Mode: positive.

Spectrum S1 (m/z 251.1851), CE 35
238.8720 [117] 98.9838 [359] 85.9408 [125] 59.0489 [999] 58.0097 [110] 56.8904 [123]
Tentative composition C12H27O5+. A better scan would help confirm this. Estimated probability 0.77. RT 9.1 min.
Peaks: 59.0489: C3H7O+
Ranked candidates for C12H26O5 [M+H]+: Tetrapropylene glycol, CC(O)COC(C)COC(C)COC(C)CO 0.27 | something else 0.73

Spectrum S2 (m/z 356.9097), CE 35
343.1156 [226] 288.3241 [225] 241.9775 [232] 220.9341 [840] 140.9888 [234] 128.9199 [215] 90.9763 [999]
Reads as inorganic or metal-containing ion. Estimated probability 0.65. RT 9.2 min.

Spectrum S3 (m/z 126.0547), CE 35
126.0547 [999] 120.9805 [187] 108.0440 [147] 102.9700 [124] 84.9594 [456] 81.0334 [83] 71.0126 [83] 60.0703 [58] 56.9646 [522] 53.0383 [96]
Ion formula C6H8NO2+; adduct and structure open. A better scan would help confirm this. Some main peaks are unassigned, so the spectrum may be mixed. The spectrum may be mixed. RT 9.2 min.

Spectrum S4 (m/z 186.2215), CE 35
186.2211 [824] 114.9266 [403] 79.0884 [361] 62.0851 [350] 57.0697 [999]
Tentative composition C12H28N+. RT 9.2 min.

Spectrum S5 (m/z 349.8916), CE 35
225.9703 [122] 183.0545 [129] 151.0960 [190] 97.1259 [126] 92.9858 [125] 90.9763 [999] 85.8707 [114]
Reads as inorganic or metal-containing ion. Estimated probability 0.65. RT 9.2 min.

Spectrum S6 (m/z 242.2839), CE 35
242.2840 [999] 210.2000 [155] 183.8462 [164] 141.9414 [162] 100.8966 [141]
Tentative composition C16H36N+. RT 9.2 min.

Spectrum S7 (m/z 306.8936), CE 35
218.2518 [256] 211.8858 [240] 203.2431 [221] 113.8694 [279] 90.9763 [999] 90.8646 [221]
Reads as inorganic or metal-containing ion. Estimated probability 0.65. RT 9.2 min.

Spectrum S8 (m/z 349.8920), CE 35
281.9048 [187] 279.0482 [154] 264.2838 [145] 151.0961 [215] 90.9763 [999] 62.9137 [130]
Reads as inorganic or metal-containing ion. A better scan would help confirm this. Estimated probability 0.78. RT 9.2 min.

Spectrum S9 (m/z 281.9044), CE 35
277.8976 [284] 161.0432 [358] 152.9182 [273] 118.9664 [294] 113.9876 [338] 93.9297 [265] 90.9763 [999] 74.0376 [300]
Reads as inorganic or metal-containing ion. Estimated probability 0.65. RT 9.2 min.

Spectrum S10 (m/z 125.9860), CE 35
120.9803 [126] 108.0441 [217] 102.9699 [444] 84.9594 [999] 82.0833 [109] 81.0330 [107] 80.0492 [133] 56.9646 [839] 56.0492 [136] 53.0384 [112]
Reads as calcium adduct ion (CaC3H4NO2+). Estimated probability 0.65. RT 9.2 min.

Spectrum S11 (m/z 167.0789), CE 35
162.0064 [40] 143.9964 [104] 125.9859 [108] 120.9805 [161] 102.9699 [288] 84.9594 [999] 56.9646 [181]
Reads as inorganic or metal-containing ion. Estimated probability 0.80. The spectrum may be mixed. RT 9.2 min.

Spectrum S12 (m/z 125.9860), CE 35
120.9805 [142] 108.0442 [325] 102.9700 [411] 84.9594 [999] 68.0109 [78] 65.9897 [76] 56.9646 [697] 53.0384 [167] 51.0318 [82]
Reads as calcium adduct ion (CaC3H4NO2+). Estimated probability 0.65. RT 9.2 min.

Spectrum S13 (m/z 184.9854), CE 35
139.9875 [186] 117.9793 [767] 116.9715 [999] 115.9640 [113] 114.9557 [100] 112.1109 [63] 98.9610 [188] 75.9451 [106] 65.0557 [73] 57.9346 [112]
Reads as inorganic or metal-containing ion. Estimated probability 0.80. RT 9.2 min.

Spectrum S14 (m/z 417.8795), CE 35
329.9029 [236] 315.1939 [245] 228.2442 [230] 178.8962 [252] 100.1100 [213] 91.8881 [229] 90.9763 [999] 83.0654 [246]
Reads as inorganic or metal-containing ion. A better scan would help confirm this. Estimated probability 0.78. RT 9.2 min.

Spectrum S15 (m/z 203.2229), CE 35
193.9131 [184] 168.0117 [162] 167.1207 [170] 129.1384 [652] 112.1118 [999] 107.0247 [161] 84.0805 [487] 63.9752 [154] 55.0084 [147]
Likely Spermine, NCCCNCCCCNCCCN (C10H26N4, [M+H]+). The spectrum may be mixed. RT 9.2 min.

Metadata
Mass spectrometer: Obitrap ID-X Tribrid
Method: HILIC, positive ESI, metabolomics
Run type: blank
Dataset: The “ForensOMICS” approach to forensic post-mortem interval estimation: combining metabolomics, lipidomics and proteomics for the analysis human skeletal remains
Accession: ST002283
